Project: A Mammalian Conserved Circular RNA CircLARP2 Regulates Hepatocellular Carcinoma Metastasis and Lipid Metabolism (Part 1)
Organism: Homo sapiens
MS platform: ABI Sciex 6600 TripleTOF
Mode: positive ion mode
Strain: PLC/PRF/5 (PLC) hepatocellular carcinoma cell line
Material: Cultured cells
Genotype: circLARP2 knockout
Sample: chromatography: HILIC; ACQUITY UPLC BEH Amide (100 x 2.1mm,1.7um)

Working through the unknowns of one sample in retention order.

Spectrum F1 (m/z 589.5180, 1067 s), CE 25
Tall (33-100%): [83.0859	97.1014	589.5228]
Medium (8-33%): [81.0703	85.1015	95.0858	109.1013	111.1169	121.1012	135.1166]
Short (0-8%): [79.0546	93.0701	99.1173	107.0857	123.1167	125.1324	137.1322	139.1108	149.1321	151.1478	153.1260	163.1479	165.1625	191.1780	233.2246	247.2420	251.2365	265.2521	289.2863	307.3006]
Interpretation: Likely formula C38H70O5 ([M+H-H2O]+, ion C38H69O4+). The spectrum may be mixed.
Fragment ions: 589.5228 precursor | 307.3006 C21H39O+ | 265.2521 C18H33O+ | 251.2365 C17H31O+ | 247.2420 C18H31+ | 163.1479 C12H19+ | 151.1478 C11H19+ | 149.1321 C11H17+ | 137.1322 C10H17+ | 135.1166 C10H15+ | 125.1324 C9H17+ | 123.1167 C9H15+ | 121.1012 C9H13+ | 111.1169 C8H15+ | 109.1013 C8H13+ | 107.0857 C8H11+ | 99.1173 C7H15+ | 97.1014 C7H13+ | 95.0858 C7H11+ | 93.0701 C7H9+ | 85.1015 C6H13+ | 83.0859 C6H11+ | 81.0703 C6H9+ | 79.0546 C6H7+

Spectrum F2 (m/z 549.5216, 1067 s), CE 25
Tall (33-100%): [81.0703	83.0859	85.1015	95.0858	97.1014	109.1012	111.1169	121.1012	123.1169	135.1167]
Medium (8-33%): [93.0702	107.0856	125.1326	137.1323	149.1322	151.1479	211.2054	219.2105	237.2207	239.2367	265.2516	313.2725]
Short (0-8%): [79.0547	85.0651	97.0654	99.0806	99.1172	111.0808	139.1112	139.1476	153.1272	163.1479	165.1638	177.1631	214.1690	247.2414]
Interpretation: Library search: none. Formula candidates: C36H69O3+ 0.57. Under C36H69O3+: fragment formulas: 247.2414 C18H31+, 239.2367 C16H31O+, 237.2207 C16H29O+, 219.2105 C16H27+, 211.2054 C14H27O+, 165.1638 C12H21+, 163.1479 C12H19+, 151.1479 C11H19+, 149.1322 C11H17+, 139.1112 C9H15O+, 137.1323 C10H17+, 135.1167 C10H15+, 125.1326 C9H17+, 123.1169 C9H15+, 121.1012 C9H13+, 111.1169 C8H15+, 111.0808 C7H11O+, 109.1012 C8H13+, 107.0856 C8H11+, 99.1172 C7H15+, 99.0806 C6H11O+, 97.1014 C7H13+, 97.0654 C6H9O+, 95.0858 C7H11+, 93.0702 C7H9+, 85.1015 C6H13+, 85.0651 C5H9O+, 83.0859 C6H11+, 81.0703 C6H9+. The spectrum may be mixed.

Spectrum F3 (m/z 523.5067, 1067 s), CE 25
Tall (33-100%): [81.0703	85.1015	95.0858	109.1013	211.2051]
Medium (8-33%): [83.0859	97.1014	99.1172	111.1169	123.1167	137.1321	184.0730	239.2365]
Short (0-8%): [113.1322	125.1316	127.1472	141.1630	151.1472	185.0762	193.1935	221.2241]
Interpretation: Best ion formula, uncertain: C34H67O3+. The spectrum may be mixed.
Fragment ions: 239.2365 C16H31O+ | 211.2051 C14H27O+ | 151.1472 C11H19+ | 137.1321 C10H17+ | 125.1316 C9H17+ | 123.1167 C9H15+ | 113.1322 C8H17+ | 111.1169 C8H15+ | 109.1013 C8H13+ | 99.1172 C7H15+ | 97.1014 C7H13+ | 95.0858 C7H11+ | 85.1015 C6H13+ | 83.0859 C6H11+ | 81.0703 C6H9+

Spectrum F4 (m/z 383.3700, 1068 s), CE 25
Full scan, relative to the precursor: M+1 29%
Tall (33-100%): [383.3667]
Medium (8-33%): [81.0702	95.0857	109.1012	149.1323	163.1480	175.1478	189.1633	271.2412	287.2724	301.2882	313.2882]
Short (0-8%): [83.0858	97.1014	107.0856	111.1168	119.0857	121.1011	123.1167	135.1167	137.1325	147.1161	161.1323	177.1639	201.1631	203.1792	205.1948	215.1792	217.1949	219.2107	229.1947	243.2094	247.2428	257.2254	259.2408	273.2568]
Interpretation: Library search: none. Formula: undetermined. By mass alone: 163.1480 C12H19+, 161.1323 C12H17+, 149.1323 C11H17+, 137.1325 C10H17+, 135.1167 C10H15+, 123.1167 C9H15+, 121.1011 C9H13+, 119.0857 C9H11+, 111.1168 C8H15+, 109.1012 C8H13+, 107.0856 C8H11+, 97.1014 C7H13+, 95.0857 C7H11+, 83.0858 C6H11+, 81.0702 C6H9+.

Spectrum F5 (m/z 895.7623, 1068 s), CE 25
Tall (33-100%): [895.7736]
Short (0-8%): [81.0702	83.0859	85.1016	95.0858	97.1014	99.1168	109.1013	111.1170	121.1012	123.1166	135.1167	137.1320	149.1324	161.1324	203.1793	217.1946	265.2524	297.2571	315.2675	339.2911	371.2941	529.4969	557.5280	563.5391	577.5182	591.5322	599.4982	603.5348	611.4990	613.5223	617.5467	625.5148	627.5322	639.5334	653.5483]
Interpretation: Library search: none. Formula: undetermined. By mass alone: 161.1324 C12H17+, 149.1324 C11H17+, 135.1167 C10H15+, 123.1166 C9H15+, 121.1012 C9H13+, 111.1170 C8H15+, 109.1013 C8H13+, 99.1168 C7H15+, 97.1014 C7H13+, 95.0858 C7H11+, 85.1016 C6H13+, 83.0859 C6H11+, 81.0702 C6H9+.

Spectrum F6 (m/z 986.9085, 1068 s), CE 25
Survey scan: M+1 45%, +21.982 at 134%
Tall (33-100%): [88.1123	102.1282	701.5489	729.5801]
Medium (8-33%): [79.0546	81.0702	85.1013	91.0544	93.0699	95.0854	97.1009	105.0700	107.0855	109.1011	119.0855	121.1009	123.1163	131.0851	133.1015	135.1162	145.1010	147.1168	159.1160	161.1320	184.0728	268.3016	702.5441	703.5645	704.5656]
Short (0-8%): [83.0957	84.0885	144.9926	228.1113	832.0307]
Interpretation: Best ion formula, uncertain: C63H120NO6+.
Fragment ions: 184.0728 C9H12O4+• | 161.1320 C12H17+ | 159.1160 C12H15+ | 147.1168 C11H15+ | 145.1010 C11H13+ | 135.1162 C10H15+ | 133.1015 C10H13+ | 131.0851 C10H11+ | 123.1163 C9H15+ | 121.1009 C9H13+ | 119.0855 C9H11+ | 109.1011 C8H13+ | 107.0855 C8H11+ | 105.0700 C8H9+ | 97.1009 C7H13+ | 95.0854 C7H11+ | 93.0699 C7H9+ | 91.0544 C7H7+ | 85.1013 C6H13+ | 81.0702 C6H9+ | 79.0546 C6H7+

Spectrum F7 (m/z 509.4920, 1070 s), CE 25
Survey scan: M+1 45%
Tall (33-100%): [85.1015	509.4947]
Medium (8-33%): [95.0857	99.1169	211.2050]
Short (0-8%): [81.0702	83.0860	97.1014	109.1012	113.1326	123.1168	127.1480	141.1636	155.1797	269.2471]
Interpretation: Best ion formula, uncertain: C33H65O3+.
Fragment ions: 509.4947 precursor | 269.2471 C17H33O2+ | 211.2050 C14H27O+ | 141.1636 C10H21+ | 113.1326 C8H17+ | 109.1012 C8H13+ | 99.1169 C7H15+ | 97.1014 C7H13+ | 95.0857 C7H11+ | 85.1015 C6H13+ | 83.0860 C6H11+ | 81.0702 C6H9+

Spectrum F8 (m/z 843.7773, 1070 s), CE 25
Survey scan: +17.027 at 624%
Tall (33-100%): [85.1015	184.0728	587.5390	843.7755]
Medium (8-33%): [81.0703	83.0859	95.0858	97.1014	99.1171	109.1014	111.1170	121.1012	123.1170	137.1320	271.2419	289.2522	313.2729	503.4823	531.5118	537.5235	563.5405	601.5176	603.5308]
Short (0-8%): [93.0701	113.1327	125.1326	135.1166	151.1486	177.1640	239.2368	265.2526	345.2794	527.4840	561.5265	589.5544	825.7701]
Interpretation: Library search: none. Formula: undetermined. Precursor loses H2O to 825.7701. By mass alone: 151.1486 C11H19+, 135.1166 C10H15+, 125.1326 C9H17+, 123.1170 C9H15+, 121.1012 C9H13+, 113.1327 C8H17+, 111.1170 C8H15+, 109.1014 C8H13+, 99.1171 C7H15+, 97.1014 C7H13+, 95.0858 C7H11+, 93.0701 C7H9+, 85.1015 C6H13+, 83.0859 C6H11+, 81.0703 C6H9+.

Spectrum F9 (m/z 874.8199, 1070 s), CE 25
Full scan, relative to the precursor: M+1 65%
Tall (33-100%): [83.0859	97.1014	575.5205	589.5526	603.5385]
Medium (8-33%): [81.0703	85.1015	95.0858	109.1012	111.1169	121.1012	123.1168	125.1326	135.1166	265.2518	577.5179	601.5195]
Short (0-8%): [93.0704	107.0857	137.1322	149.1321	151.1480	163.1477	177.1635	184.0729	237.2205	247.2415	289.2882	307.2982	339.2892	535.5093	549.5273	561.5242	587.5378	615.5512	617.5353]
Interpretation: Best ion formula, uncertain: C56H108NO5+. A better scan would help confirm this.
Fragment ions: 577.5179 C37H69O4+ | 561.5242 C37H69O3+ | 535.5093 C35H67O3+ | 339.2892 C21H39O3+ | 265.2518 C18H33O+ | 163.1477 C12H19+ | 149.1321 C11H17+ | 137.1322 C10H17+ | 135.1166 C10H15+ | 125.1326 C9H17+ | 123.1168 C9H15+ | 121.1012 C9H13+ | 111.1169 C8H15+ | 109.1012 C8H13+ | 107.0857 C8H11+ | 97.1014 C7H13+ | 95.0858 C7H11+ | 85.1015 C6H13+ | 83.0859 C6H11+ | 81.0703 C6H9+

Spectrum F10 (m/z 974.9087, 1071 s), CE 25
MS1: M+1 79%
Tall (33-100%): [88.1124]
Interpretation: Best ion formula, uncertain: C62H120NO6+. Likely class: Glycerolipids.

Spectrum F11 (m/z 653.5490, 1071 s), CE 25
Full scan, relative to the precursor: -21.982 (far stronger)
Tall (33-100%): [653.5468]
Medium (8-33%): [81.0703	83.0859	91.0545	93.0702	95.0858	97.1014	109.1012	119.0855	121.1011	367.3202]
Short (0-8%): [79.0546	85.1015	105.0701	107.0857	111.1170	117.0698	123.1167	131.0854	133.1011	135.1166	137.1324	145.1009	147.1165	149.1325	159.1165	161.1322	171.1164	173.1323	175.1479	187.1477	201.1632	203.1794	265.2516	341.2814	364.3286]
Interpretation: Best ion formula, uncertain: C41H74NaO4+. Another ion of the same compound would help confirm this.
Fragment ions: 653.5468 precursor | 367.3202 C23H43O3+ | 341.2814 C22H38NaO+ | 203.1794 C15H23+ | 201.1632 C15H21+ | 187.1477 C14H19+ | 175.1479 C13H19+ | 173.1323 C13H17+ | 171.1164 C13H15+ | 161.1322 C12H17+ | 159.1165 C12H15+ | 149.1325 C11H17+ | 147.1165 C11H15+ | 145.1009 C11H13+ | 137.1324 C10H17+ | 135.1166 C10H15+ | 133.1011 C10H13+ | 131.0854 C10H11+ | 123.1167 C9H15+ | 121.1011 C9H13+ | 119.0855 C9H11+ | 117.0698 C9H9+ | 111.1170 C8H15+ | 109.1012 C8H13+ | 107.0857 C8H11+ | 105.0701 C8H9+ | 97.1014 C7H13+ | 95.0858 C7H11+ | 93.0702 C7H9+ | 91.0545 C7H7+ | 85.1015 C6H13+ | 83.0859 C6H11+ | 81.0703 C6H9+ | 79.0546 C6H7+

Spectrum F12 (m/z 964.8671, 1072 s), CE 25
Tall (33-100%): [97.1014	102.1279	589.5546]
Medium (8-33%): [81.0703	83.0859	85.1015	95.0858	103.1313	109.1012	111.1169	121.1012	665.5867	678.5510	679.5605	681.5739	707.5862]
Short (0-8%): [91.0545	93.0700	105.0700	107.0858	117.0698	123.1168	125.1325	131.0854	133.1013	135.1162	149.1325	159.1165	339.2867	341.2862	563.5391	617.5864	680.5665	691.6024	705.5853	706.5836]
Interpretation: Best ion formula, uncertain: C63H114NO5+. Another ion of the same compound would help confirm this.
Fragment ions: 691.6024 C47H79O3+ | 665.5867 C45H77O3+ | 617.5864 C41H77O3+ | 589.5546 C39H73O3+ | 563.5391 C37H71O3+ | 159.1165 C12H15+ | 149.1325 C11H17+ | 135.1162 C10H15+ | 133.1013 C10H13+ | 131.0854 C10H11+ | 125.1325 C9H17+ | 123.1168 C9H15+ | 121.1012 C9H13+ | 117.0698 C9H9+ | 111.1169 C8H15+ | 109.1012 C8H13+ | 107.0858 C8H11+ | 105.0700 C8H9+ | 102.1279 C6H16N+ | 97.1014 C7H13+ | 95.0858 C7H11+ | 93.0700 C7H9+ | 91.0545 C7H7+ | 85.1015 C6H13+ | 83.0859 C6H11+ | 81.0703 C6H9+

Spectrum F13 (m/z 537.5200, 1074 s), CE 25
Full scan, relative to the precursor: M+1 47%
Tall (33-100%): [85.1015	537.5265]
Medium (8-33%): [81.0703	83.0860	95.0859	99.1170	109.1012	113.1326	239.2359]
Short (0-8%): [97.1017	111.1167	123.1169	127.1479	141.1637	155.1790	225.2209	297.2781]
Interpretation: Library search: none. Formula: undetermined. By mass alone: 141.1637 C10H21+, 123.1169 C9H15+, 113.1326 C8H17+, 109.1012 C8H13+, 99.1170 C7H15+, 97.1017 C7H13+, 95.0859 C7H11+, 85.1015 C6H13+, 83.0860 C6H11+, 81.0703 C6H9+.

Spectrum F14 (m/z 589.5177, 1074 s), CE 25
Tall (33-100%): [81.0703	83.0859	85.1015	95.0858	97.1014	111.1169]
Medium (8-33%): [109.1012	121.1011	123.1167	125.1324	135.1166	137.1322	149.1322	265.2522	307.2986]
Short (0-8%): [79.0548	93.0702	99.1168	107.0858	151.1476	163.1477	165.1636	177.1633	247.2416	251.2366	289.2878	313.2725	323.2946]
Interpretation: Best ion formula, uncertain: C38H69O4+. The spectrum may be mixed.
Fragment ions: 265.2522 C18H33O+ | 251.2366 C17H31O+ | 163.1477 C12H19+ | 151.1476 C11H19+ | 149.1322 C11H17+ | 137.1322 C10H17+ | 135.1166 C10H15+ | 125.1324 C9H17+ | 123.1167 C9H15+ | 121.1011 C9H13+ | 111.1169 C8H15+ | 109.1012 C8H13+ | 107.0858 C8H11+ | 99.1168 C7H15+ | 97.1014 C7H13+ | 95.0858 C7H11+ | 93.0702 C7H9+ | 85.1015 C6H13+ | 83.0859 C6H11+ | 81.0703 C6H9+

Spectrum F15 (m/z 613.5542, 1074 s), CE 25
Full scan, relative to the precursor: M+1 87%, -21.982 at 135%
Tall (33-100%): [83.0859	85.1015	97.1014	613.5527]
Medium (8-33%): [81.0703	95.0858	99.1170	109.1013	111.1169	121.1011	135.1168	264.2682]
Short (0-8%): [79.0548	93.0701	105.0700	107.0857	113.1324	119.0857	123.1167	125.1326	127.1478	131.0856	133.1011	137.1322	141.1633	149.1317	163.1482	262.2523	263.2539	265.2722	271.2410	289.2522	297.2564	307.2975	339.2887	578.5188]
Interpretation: Best ion formula, uncertain: C41H73O3+.
Fragment ions: 613.5527 precursor | 339.2887 C21H39O3+ | 289.2522 C20H33O+ | 149.1317 C11H17+ | 141.1633 C10H21+ | 137.1322 C10H17+ | 135.1168 C10H15+ | 133.1011 C10H13+ | 131.0856 C10H11+ | 127.1478 C9H19+ | 125.1326 C9H17+ | 123.1167 C9H15+ | 121.1011 C9H13+ | 119.0857 C9H11+ | 113.1324 C8H17+ | 111.1169 C8H15+ | 109.1013 C8H13+ | 107.0857 C8H11+ | 105.0700 C8H9+ | 99.1170 C7H15+ | 97.1014 C7H13+ | 95.0858 C7H11+ | 93.0701 C7H9+ | 85.1015 C6H13+ | 83.0859 C6H11+ | 81.0703 C6H9+ | 79.0548 C6H7+
